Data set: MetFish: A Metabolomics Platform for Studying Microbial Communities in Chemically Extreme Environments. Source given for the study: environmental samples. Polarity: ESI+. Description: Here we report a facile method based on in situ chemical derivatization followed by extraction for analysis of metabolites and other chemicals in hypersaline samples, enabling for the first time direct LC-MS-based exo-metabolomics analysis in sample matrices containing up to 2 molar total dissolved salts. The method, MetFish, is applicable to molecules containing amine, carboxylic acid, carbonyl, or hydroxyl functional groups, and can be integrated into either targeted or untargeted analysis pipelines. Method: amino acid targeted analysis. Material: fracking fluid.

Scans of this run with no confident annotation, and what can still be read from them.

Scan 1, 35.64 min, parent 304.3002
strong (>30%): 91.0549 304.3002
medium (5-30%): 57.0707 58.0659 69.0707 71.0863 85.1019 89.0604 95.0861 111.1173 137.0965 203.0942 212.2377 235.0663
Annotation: Ion formula probably C21H38N+.
Peak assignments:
  304.3002 precursor
  212.2377 C14H30N+ (loss of C7H8)
  111.1173 C8H15+ (loss of C13H23N)
  95.0861 C7H11+
  91.0549 C7H7+
  85.1019 C6H13+
  71.0863 C5H11+
  69.0707 C5H9+
  58.0659 C3H8N+
  57.0707 C4H9+

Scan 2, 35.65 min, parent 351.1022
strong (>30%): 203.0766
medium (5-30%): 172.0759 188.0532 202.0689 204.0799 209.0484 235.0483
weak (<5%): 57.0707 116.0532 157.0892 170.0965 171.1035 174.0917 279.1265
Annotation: Ranked ion formulas (unconfirmed): C16H19N2O5S+ (90% of fragment height). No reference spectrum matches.

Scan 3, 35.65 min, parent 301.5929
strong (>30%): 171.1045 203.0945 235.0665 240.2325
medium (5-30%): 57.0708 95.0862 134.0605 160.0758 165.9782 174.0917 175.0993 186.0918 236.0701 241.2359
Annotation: By mass alone: 95.0862 C7H11+, 57.0708 C4H9+. Formula: undetermined. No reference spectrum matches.

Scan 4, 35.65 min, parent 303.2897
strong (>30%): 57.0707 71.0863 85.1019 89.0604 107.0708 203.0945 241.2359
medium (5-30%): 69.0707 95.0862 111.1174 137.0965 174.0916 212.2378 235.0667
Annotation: Ion formula probably C18H39O3+.
Peak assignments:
  111.1174 C8H15+ (loss of C10H24O3)
  107.0708 C4H11O3+ (loss of C14H28)
  95.0862 C7H11+
  85.1019 C6H13+
  71.0863 C5H11+
  69.0707 C5H9+
  57.0707 C4H9+

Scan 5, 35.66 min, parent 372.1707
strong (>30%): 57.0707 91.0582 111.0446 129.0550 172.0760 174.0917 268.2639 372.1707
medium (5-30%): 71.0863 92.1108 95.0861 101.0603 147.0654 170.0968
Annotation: By mass alone: 111.0446 C6H7O2+, 101.0603 C5H9O2+, 95.0861 C7H11+, 71.0863 C5H11+, 57.0707 C4H9+. Formula: undetermined. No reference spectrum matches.

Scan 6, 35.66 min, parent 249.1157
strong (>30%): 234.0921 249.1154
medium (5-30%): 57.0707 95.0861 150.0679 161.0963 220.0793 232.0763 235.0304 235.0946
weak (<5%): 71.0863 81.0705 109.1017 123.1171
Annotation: By mass alone: 123.1171 C9H15+, 109.1017 C8H13+, 95.0861 C7H11+, 81.0705 C6H9+, 71.0863 C5H11+, 57.0707 C4H9+. Formula: undetermined. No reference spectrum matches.

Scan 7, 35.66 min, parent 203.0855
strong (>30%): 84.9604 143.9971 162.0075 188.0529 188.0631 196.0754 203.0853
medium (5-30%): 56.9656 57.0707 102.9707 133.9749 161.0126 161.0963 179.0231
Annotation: By mass alone: 57.0707 C4H9+. Formula: undetermined. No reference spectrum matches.

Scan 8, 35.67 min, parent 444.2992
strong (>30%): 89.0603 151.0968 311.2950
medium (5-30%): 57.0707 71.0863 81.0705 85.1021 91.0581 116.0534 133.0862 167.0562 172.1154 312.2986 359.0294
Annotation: Ion formula probably C20H46NO7S+.
Peak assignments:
  172.1154 C9H18NS+
  167.0562 C5H11O6+
  151.0968 C6H15O4+
  133.0862 C6H13O3+
  91.0581 C4H11S+
  89.0603 C4H9O2+
  85.1021 C6H13+
  81.0705 C6H9+
  71.0863 C5H11+
  57.0707 C4H9+
Structure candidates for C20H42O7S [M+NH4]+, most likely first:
  2-[2-(2-tetradecoxyethoxy)ethoxy]ethyl hydrogen sulfate, CCCCCCCCCCCCCCOCCOCCOCCOS(=O)(=O)O, p=0.36
  not listed, p=0.64

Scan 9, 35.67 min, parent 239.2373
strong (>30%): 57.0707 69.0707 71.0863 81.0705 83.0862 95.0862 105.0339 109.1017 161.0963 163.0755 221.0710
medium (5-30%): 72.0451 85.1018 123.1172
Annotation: Composition C16H31O+; not identified further.
Peak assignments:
  123.1172 C9H15+ (loss of C7H16O)
  109.1017 C8H13+ (loss of C8H18O)
  95.0862 C7H11+ (loss of C9H20O)
  85.1018 C6H13+ (loss of C10H18O)
  83.0862 C6H11+ (loss of C10H20O)
  81.0705 C6H9+ (loss of C10H22O)
  71.0863 C5H11+ (loss of C11H20O)
  69.0707 C5H9+ (loss of C11H22O)
  57.0707 C4H9+ (loss of C12H22O)
Structure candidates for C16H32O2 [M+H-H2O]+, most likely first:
  4-hydroxyhexadecan-2-one, CCCCCCCCCCCCC(O)CC(C)=O, p=0.07
  2-hydroxy-2-methylpentadecan-4-one, CCCCCCCCCCCC(=O)CC(C)(C)O, p=0.04
  Palmitic acid, CCCCCCCCCCCCCCCC(=O)O, p=0.04
  not listed, p=0.85

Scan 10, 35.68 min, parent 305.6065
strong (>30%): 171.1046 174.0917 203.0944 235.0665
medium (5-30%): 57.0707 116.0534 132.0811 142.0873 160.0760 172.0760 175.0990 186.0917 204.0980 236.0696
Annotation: By mass alone: 57.0707 C4H9+. Formula: undetermined. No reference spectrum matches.

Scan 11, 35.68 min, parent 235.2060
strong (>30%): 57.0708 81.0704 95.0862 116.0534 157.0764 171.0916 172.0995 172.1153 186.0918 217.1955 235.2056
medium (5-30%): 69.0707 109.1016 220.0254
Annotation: Ion formula probably C16H27O+. The call may need more than this one scan. Much of the strong signal is not assigned to this ion.

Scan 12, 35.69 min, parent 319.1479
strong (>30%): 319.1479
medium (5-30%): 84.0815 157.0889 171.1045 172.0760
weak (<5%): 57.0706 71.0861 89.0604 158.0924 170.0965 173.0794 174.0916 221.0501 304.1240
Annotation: [M+H]+ of C17H22N2O2S, probably N,N-dimethyl-5-piperidin-1-ylsulfonylnaphthalen-1-amine, CN(C)c1cccc2c(S(=O)(=O)N3CCCCC3)cccc12. Likely class: Naphthalenes.
Peak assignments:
  319.1479 precursor
  172.0760 C11H10NO+ (loss of C6H13NOS)
  157.0889 C11H11N+•
  84.0815 C5H10N+ tetrahydropyridinium (piperidine type)
  71.0861 C5H11+
  57.0706 C4H9+
Structure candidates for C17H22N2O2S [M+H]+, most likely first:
  N,N-dimethyl-5-piperidin-1-ylsulfonylnaphthalen-1-amine, CN(C)c1cccc2c(S(=O)(=O)N3CCCCC3)cccc12, p=0.74
  not listed, p=0.26

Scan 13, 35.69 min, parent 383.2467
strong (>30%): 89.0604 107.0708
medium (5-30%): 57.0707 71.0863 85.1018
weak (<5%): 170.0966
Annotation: [M+H]+ of C18H38O6S; a weak lead is 2-(2-tetradecoxyethoxy)ethyl hydrogen sulfate, CCCCCCCCCCCCCCOCCOCCOS(=O)(=O)O or something close to it.
Peak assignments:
  107.0708 C4H11O3+
  89.0604 C4H9O2+
  85.1018 C6H13+
  71.0863 C5H11+
  57.0707 C4H9+
Structure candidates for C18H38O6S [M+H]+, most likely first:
  2-(2-tetradecoxyethoxy)ethyl hydrogen sulfate, CCCCCCCCCCCCCCOCCOCCOS(=O)(=O)O, p=0.38
  not listed, p=0.62

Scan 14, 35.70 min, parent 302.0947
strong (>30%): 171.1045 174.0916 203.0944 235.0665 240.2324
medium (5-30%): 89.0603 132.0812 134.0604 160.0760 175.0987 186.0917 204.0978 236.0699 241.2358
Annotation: By mass alone: 132.0812 C9H10N+, 89.0603 C4H9O2+. Formula: undetermined. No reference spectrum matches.

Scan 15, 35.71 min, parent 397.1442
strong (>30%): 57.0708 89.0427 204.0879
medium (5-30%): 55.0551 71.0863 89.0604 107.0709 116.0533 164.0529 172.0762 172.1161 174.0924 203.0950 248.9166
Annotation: By mass alone: 107.0709 C4H11O3+, 89.0604 C4H9O2+, 71.0863 C5H11+, 57.0708 C4H9+, 55.0551 C4H7+. Ranked ion formulas (unconfirmed): C18H25N2O6S+ (91% of fragment height). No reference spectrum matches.

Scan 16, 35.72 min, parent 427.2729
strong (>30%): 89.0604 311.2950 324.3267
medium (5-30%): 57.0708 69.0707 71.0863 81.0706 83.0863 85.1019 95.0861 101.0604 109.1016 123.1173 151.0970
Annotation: Ion formula probably C20H43O7S+.
Peak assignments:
  151.0970 C6H15O4+
  123.1173 C9H15+
  109.1016 C8H13+
  101.0604 C5H9O2+
  95.0861 C7H11+
  89.0604 C4H9O2+
  85.1019 C6H13+
  83.0863 C6H11+
  81.0706 C6H9+
  71.0863 C5H11+
  69.0707 C5H9+
  57.0708 C4H9+

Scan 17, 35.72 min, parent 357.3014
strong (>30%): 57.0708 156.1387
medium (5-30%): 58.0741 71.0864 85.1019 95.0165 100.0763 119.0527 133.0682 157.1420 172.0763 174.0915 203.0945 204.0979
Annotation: Ion formula probably C21H41O4+.
Peak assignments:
  85.1019 C6H13+
  71.0864 C5H11+
  57.0708 C4H9+

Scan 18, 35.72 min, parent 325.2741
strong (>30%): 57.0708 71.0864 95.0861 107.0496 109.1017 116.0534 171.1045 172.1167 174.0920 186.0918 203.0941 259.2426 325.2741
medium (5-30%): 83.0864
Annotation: Likely formula C20H36O3 ([M+H]+, ion C20H37O3+).

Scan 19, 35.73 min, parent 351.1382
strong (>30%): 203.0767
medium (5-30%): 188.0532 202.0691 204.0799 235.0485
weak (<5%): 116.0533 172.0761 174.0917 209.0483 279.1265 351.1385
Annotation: Ranked ion formulas (unconfirmed): C17H23N2O4S+ (81% of fragment height). Top candidate: [M+H]+ of C17H22N2O4S. If C17H23N2O4S+: assigned ions: 202.0691 C12H12NS+, 188.0532 C11H10NS+. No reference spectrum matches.

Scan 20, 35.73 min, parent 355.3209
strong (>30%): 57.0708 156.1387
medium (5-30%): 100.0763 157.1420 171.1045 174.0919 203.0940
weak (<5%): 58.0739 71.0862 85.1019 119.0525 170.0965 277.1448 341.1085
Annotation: Ion formula probably C22H43O3+.
Peak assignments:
  57.0708 C4H9+

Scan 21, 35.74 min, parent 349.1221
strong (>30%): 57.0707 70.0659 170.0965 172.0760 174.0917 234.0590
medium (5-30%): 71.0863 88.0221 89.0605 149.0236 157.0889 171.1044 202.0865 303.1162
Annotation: [M+H]+ of C17H20N2O4S; best candidate, uncertain: CN(C)c1cccc2c(S(=O)(=O)N3CCCC3C(=O)O)cccc12. Likely class: Naphthalenes.
Peak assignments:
  234.0590 C12H12NO2S+ (loss of C5H9NO2)
  202.0865 C12H12NO2+ (loss of C5H9NO2S)
  172.0760 C11H10NO+ (loss of C6H11NO3S)
  157.0889 C11H11N+•
  149.0236 C8H5O3+
  88.0221 C3H6NS+
  71.0863 C5H11+
  70.0659 C4H8N+
  57.0707 C4H9+
Structure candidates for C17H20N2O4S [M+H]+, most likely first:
  CN(C)c1cccc2c(S(=O)(=O)N3CCCC3C(=O)O)cccc12, p=0.56
  not listed, p=0.44

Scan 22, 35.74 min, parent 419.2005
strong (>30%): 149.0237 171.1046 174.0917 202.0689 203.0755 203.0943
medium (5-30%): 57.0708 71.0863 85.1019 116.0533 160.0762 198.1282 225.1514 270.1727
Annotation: By mass alone: 85.1019 C6H13+, 71.0863 C5H11+, 57.0708 C4H9+. Ranked ion formulas (unconfirmed): C22H31N2O4S+ (89% of fragment height). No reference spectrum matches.

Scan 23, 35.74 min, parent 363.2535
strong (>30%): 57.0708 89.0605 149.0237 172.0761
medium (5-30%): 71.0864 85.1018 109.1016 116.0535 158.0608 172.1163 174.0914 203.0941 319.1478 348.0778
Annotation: Ion formula probably C22H35O4+. The call may need more than this one scan.
Peak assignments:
  149.0237 C8H5O3+
  109.1016 C8H13+
  85.1018 C6H13+
  71.0864 C5H11+
  57.0708 C4H9+
Structure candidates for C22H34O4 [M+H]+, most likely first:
  Diisoheptyl phthalate, CC(C)CCCCOC(=O)c1ccccc1C(=O)OCCCCC(C)C, p=0.12
  Diheptyl phthalate, CCCCCCCOC(=O)c1ccccc1C(=O)OCCCCCCC, p=0.09
  not listed, p=0.79

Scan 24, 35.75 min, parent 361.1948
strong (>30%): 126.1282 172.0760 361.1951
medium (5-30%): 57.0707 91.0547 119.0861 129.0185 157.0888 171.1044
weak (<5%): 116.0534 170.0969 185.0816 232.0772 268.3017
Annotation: By mass alone: 126.1282 C8H16N+, 119.0861 C9H11+, 91.0547 C7H7+, 57.0707 C4H9+. Often a marker: 91.0547 (benzyl or tropylium); isomers are possible. Formula: undetermined. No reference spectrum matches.

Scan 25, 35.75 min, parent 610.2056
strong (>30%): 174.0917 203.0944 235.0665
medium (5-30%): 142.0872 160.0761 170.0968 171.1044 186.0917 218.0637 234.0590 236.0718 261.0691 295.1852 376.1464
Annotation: By mass alone: 142.0872 C7H12NO2+. Formula: undetermined. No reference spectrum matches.

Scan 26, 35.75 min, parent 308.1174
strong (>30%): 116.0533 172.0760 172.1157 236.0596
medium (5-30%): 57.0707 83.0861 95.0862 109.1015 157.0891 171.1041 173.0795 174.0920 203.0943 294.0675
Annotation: By mass alone: 109.1015 C8H13+, 95.0862 C7H11+, 83.0861 C6H11+, 57.0707 C4H9+. Ranked ion formulas (unconfirmed): C12H22NO6S+ (82% of fragment height). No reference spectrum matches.

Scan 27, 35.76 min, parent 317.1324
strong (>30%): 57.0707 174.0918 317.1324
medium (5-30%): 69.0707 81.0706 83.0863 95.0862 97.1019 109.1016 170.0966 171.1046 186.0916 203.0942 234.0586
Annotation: Ion formula probably C17H21N2O2S+. The call may need more than this one scan.
Peak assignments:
  317.1324 precursor
  234.0586 C12H12NO2S+ (loss of C5H9N)
  203.0942 C12H13NO2+•
  186.0916 C12H12NO+ (loss of C5H9NOS)
  109.1016 C8H13+
  97.1019 C7H13+
  95.0862 C7H11+
  83.0863 C6H11+
  81.0706 C6H9+
  69.0707 C5H9+
  57.0707 C4H9+

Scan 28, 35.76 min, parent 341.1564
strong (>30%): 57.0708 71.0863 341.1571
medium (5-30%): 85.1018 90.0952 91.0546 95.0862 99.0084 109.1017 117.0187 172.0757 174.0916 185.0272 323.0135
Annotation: Ranked ion formulas (unconfirmed): C12H25N2O9+ (69% of fragment height). Top candidate: [M+H]+ of C12H24N2O9. If C12H25N2O9+: peaks explained: 172.0757 C11H10NO+, 117.0187 C4H5O4+, 109.1017 C8H13+, 99.0084 C4H3O3+, 95.0862 C7H11+, 91.0546 C7H7+, 85.1018 C6H13+, 71.0863 C5H11+, 57.0708 C4H9+. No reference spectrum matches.

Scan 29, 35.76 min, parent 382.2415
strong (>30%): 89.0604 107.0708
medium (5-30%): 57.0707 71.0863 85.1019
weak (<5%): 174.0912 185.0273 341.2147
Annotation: Ranked ion formulas (unconfirmed): C21H36NO3S+ (92% of fragment height). Top candidate: [M+H]+ of C21H35NO3S. If C21H36NO3S+: assigned ions: 107.0708 C4H11O3+, 85.1019 C6H13+, 71.0863 C5H11+, 57.0707 C4H9+. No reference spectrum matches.
